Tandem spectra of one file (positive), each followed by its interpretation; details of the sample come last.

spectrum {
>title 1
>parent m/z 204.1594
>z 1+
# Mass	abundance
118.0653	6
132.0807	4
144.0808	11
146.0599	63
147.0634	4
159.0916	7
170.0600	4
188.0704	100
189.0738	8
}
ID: Best ion formula, uncertain: C10H22NO3+. This spectrum alone may not be enough to confirm it. Much of the strong signal is not assigned to this ion. RT 1.1 min.

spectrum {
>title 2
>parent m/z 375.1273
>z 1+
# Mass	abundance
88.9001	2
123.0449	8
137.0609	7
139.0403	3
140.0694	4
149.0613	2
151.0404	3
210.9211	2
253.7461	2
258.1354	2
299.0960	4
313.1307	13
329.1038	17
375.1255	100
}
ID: Best ion formula, uncertain: C14H24NaO10+. This scan alone may not settle the call. RT 1.2 min.

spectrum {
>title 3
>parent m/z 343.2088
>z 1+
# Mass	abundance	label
105.0337	8	C7H5O+
125.0976	6
143.1067	5	C8H15O2+
163.0752	13	C10H11O2+
181.0493	18
183.0991	100	C8H16NaO3+
184.1024	11
193.0498	3
203.0254	3
203.0890	6	C7H16NaO5+
215.0365	4
221.0511	3
309.1649	3
327.1737	6
}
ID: Best ion formula, uncertain: C16H32NaO6+. (p = 0.85). RT 1.0 min.

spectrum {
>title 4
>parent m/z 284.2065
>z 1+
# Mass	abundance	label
89.0601	61	C4H9O2+
133.0859	48
152.0584	7
171.0876	17
177.1122	12
180.0924	8
199.0670	11
206.0730	19
217.0750	18
239.1485	100	C10H23O6+ loss of C2H7N
240.1565	12
245.0694	10
253.0892	8
267.1252	10
}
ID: Best ion formula, uncertain: C12H30NO6+. (p = 0.60). RT 1.0 min.

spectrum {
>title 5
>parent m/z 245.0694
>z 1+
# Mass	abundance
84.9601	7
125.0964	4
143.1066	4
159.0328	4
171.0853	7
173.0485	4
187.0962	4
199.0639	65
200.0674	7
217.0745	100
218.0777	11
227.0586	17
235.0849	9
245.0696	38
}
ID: Likely metal adduct ion. (p = 0.85). RT 0.9 min.

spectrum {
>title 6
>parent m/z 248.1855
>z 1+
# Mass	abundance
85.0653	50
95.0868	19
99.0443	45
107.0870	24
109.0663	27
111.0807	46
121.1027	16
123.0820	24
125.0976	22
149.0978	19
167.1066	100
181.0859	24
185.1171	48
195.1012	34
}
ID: C12H26NO4+; most likely C12H22O4 as [M+NH4]+. No structure assigned. RT 1.3 min.

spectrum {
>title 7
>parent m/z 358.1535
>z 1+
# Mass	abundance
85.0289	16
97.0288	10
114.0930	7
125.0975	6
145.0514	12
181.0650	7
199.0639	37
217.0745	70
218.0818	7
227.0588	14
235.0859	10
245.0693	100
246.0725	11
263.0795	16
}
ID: Low-mass fragments fit 97.0288 C5H5O2+, 85.0289 C4H5O2+. Formula: undetermined. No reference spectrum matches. RT 1.0 min.

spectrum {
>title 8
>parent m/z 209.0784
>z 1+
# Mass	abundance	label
95.0496	9	C6H7O+
105.0338	19	C7H5O+
107.0859	9	C8H11+
109.0651	12	C7H9O+
118.0465	17
123.0806	10
135.0805	11
149.0596	46	C9H9O2+ loss of H5NaO2
151.0754	10	C9H11O2+ loss of H3NaO2
167.0701	73	C9H11O3+ loss of H3NaO
177.0569	9
181.0856	10
187.0278	8
209.0783	100	C9H14NaO4+ precursor
}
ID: Best ion formula, uncertain: C9H14NaO4+. This scan alone may not settle the call. (p = 0.72). RT 0.9 min.

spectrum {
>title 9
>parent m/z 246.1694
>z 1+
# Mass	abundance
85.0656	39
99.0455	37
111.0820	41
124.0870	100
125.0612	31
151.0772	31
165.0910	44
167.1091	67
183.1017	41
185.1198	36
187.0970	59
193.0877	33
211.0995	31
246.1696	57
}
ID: Best ion formula, uncertain: C12H24NO4+. RT 1.2 min.

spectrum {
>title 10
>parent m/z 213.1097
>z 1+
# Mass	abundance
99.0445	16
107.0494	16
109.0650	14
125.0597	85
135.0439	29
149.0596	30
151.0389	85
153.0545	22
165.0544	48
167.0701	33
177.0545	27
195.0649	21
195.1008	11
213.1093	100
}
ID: Best ion formula, uncertain: C9H18NaO4+. This spectrum alone may not be enough to confirm it. RT 1.0 min.

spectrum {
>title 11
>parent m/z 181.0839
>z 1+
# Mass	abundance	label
93.0703	12	C7H9+ loss of CH5NaO3
95.0496	13	C6H7O+ loss of C2H7NaO2
99.0445	10	C5H7O2+ loss of C3H7NaO
113.9639	25
121.0649	9	C8H9O+ loss of H5NaO2
123.0441	10
123.0805	22
131.9742	11
135.0804	13
139.0753	6	C8H11O2+ loss of H3NaO
159.9690	7
163.0752	9
165.0907	8
181.0838	100	C8H14NaO3+ precursor
}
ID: Best ion formula, uncertain: C8H14NaO3+. This spectrum alone may not be enough to confirm it. (p = 0.72). RT 1.2 min.

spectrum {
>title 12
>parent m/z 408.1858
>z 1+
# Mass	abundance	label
85.0289	2
167.0701	100	C9H11O3+
168.0734	12
181.0858	3
193.0886	4
211.0964	16	C11H15O4+
212.0999	3
229.1067	12	C11H17O5+
}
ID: [M+NH4]+ of C17H26O10; a weak lead is COc1cc(CC(O)CO)cc(OC)c1OC1OC(CO)C(O)C(O)C1O or something close to it. (p = 0.53). RT 0.9 min.
Possible structures for C17H26O10 [M+NH4]+ (probability): COc1cc(CC(O)CO)cc(OC)c1OC1OC(CO)C(O)C(O)C1O (0.53); Todatriol glucoside, COc1cc(CC(O)COC2OC(CO)C(O)C(O)C2O)cc(O)c1OC (0.10); COc1cc(CC(O)COC2OC(CO)C(O)C(O)C2O)cc(OC)c1O (0.06); none of these (0.31)

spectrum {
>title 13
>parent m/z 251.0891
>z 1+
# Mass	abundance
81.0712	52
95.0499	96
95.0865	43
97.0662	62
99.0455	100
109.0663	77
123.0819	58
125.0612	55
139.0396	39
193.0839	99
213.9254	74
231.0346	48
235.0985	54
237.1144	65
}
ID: Composition C11H16NaO5+; not identified further. Another ion of the same compound would help confirm this. RT 1.2 min.

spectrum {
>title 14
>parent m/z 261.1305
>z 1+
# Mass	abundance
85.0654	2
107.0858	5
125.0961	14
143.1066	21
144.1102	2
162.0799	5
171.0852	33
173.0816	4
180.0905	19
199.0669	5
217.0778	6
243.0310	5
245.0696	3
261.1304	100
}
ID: Composition C10H22NaO6+; not identified further. Another ion of the same compound would help confirm this. RT 1.0 min.

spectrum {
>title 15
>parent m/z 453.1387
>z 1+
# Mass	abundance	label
85.0289	3
123.0441	52	C7H7O2+
124.0475	5
139.0388	100	C7H7O3+
140.0421	9
140.0699	4
147.0439	12	C9H7O2+
151.0388	5	C8H7O3+
165.0545	21	C9H9O3+
166.0598	3
181.0520	3
207.0650	7	C11H11O4+
291.0858	31	C15H15O6+
292.0885	7
}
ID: [M+H]+ of C21H24O11; a weak lead is Catechin 7-O-glucopyranoside, OCC1OC(Oc2cc(O)c3c(c2)OC(c2ccc(O)c(O)c2)C(O)C3)C(O)C(O)C1O or something close to it. Likely class: Flavonoids. (p = 0.50). RT 1.0 min.
Possible structures for C21H24O11 [M+H]+ (probability): Catechin 7-O-glucopyranoside, OCC1OC(Oc2cc(O)c3c(c2)OC(c2ccc(O)c(O)c2)C(O)C3)C(O)C(O)C1O (0.50); Catechin-5-O-glucoside, OCC1OC(Oc2cc(O)cc3c2CC(O)C(c2ccc(O)c(O)c2)O3)C(O)C(O)C1O (0.17); Catechin 4'-O-glucopyranoside, OCC1OC(Oc2ccc(C3Oc4cc(O)cc(O)c4CC3O)cc2O)C(O)C(O)C1O (0.07); Catechin 3'-glucoside, OCC1OC(Oc2cc(C3Oc4cc(O)cc(O)c4CC3O)ccc2O)C(O)C(O)C1O (0.05); none of these (0.21)

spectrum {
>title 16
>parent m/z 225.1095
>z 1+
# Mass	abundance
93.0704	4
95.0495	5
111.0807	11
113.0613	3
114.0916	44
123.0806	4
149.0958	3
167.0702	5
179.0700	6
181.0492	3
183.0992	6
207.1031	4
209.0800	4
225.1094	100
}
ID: Best ion formula, uncertain: C10H18NaO4+. RT 1.0 min.

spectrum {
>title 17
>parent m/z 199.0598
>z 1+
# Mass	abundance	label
93.0703	8	C7H9+
95.0495	44	C6H7O+
99.0444	10	C5H7O2+
123.0442	26	C7H7O2+ loss of C2H4O3
135.0803	10
139.0753	11
140.0467	100	C7H8O3+•
153.0909	10
155.0701	26	C8H11O3+ loss of CO2
164.0727	12
171.0852	28
180.0903	8
181.0856	14
199.0633	11
}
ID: Composition C9H11O5+; not identified further. Likely class: Benzene and substituted derivatives. This scan alone may not settle the call. (p = 0.98). RT 1.0 min.

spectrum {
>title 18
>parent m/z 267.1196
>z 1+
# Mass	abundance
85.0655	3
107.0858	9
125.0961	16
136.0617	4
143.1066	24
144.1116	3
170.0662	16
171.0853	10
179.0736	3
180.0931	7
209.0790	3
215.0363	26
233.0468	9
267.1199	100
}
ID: Best ion formula, uncertain: C12H20NaO5+. This scan alone may not settle the call. RT 1.0 min.

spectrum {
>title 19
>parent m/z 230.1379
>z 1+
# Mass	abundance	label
85.0660	29
86.0968	40
95.0496	39	C6H7O+
97.0651	34	C6H9O+
99.0446	36	C5H7O2+
107.0870	52
109.0662	28
111.0807	78	C7H11O+
116.0707	65
125.0962	77
153.0908	30
167.1088	39
186.1124	100	C9H16NO3+ loss of C2H4O
195.1013	37	C11H15O3+ loss of H2O + NH3
}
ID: Best ion formula, uncertain: C11H20NO4+. (p = 0.79). RT 1.2 min.

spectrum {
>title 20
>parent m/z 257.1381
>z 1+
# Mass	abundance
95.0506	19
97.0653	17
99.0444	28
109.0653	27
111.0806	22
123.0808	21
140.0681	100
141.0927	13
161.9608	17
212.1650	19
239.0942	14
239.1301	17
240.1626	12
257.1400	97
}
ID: Neutral losses: C6H10O4 to 111.0806. Low-mass fragments fit 111.0806 C7H11O+, 109.0653 C7H9O+, 99.0444 C5H7O2+, 97.0653 C6H9O+. Formula: undetermined. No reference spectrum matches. RT 1.1 min.

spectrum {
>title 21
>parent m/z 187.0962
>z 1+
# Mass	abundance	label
81.0704	40	C6H9+
95.0859	16	C7H11+ loss of C2H4O4
99.0808	32	C6H11O+ loss of C3H4O3
109.0650	24	C7H9O+ loss of C2H6O3
118.0465	11
118.0652	19
123.0805	25
125.0961	9
127.0753	26	C7H11O2+ loss of C2H4O2
141.0909	62	C8H13O2+ loss of CH2O2
144.0806	17
146.0599	100
151.0753	13	C9H11O2+ loss of 2 H2O
169.0857	19	C9H13O3+ loss of H2O
}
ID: C9H15O4+; most likely C9H14O4 as [M+H]+. No structure assigned. (p = 0.83). RT 1.0 min.

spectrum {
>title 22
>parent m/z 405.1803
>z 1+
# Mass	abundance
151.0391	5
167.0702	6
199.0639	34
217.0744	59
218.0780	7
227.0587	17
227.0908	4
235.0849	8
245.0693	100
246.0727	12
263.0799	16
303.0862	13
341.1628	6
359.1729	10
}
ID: Ranked ion formulas (unconfirmed): C16H29N4O6S+ (score 0.23, explains 92%). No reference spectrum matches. RT 1.0 min.

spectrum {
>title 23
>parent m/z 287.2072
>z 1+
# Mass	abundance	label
114.1028	11	C5H12N3+
116.0720	8
123.0441	22	C7H7O2+
130.0991	17
135.0439	19	C8H7O2+
139.0390	18	C7H7O3+
151.0391	14	C8H7O3+
158.0923	10	C6H12N3O2+
163.0409	7
182.1539	49	C11H20NO+
184.1698	19	C11H22NO+
228.1594	14	C12H22NO3+ loss of CH5N3
270.1830	9
287.2073	100	C13H27N4O3+ precursor
}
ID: Best ion formula, uncertain: C13H27N4O3+. (p = 0.57). RT 1.1 min.

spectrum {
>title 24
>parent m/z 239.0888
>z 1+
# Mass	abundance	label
89.0602	53	C4H9O2+
95.0496	10	C6H7O+
99.0444	11	C5H7O2+
105.0337	10	C7H5O+
123.0805	8
133.0859	24
157.0493	17	C7H9O4+ loss of C3H7NaO
163.0753	12	C10H11O2+ loss of H5NaO3
195.1255	8
217.0779	8
221.0803	8
223.0481	8
223.0947	9
239.0886	100	C10H16NaO5+ precursor
}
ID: Best ion formula, uncertain: C10H16NaO5+. This scan alone may not settle the call. (p = 0.81). RT 0.9 min.

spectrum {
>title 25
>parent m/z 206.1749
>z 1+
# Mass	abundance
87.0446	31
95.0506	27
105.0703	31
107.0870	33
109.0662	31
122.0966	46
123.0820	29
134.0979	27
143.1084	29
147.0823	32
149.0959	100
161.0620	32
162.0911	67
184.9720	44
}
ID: Best ion formula, uncertain: C10H24NO3+. Much of the strong signal is not assigned to this ion. RT 0.8 min.

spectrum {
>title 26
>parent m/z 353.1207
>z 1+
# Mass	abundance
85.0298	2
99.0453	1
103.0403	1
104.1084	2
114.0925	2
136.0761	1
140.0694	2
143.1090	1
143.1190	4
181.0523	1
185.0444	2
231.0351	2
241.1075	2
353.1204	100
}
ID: Best ion formula, uncertain: C15H22NaO8+. This scan alone may not settle the call. RT 1.1 min.

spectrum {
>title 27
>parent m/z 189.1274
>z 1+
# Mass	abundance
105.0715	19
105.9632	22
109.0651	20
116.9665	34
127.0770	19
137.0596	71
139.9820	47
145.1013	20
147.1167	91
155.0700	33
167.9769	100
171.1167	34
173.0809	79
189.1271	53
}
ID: Composition C13H17O+; not identified further. Much of the strong signal is not assigned to this ion. RT 1.2 min.

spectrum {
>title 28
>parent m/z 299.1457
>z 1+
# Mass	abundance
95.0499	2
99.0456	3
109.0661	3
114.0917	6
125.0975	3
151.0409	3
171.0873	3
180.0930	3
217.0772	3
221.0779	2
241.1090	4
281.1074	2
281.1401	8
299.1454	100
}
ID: Best ion formula, uncertain: C13H24NaO6+. This scan alone may not settle the call. RT 1.0 min.

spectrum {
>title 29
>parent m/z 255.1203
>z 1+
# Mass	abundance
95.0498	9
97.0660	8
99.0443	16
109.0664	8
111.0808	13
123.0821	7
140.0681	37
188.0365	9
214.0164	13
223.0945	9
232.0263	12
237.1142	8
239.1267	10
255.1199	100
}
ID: Neutral losses: CH4O to 223.0945. Low-mass fragments fit 111.0808 C7H11O+, 99.0443 C5H7O2+. Formula: undetermined. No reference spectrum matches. RT 1.1 min.

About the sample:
Listed for the study as a whole: Homo sapiens, environmental samples
Instrument: Orbitrap (Q-Exactive)
Study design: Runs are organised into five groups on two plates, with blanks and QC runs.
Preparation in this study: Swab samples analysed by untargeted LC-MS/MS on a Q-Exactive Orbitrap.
Material: swab
Accession: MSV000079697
